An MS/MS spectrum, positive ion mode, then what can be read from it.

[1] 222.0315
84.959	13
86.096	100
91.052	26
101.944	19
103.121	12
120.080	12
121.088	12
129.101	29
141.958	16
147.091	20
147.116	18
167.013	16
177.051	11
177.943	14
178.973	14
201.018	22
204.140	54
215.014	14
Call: No confident formula. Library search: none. It comes off at 1.8 min.

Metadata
Source: Homo sapiens
Mass spectrometer: impact
Sample metadata: method: C18 reverse phase, ESI positive, Maxis Impact HD; clinical group: healthy; extract: ethanol-water (9:1); material: feces; time: day 0
Data set: Malawi Legume Study
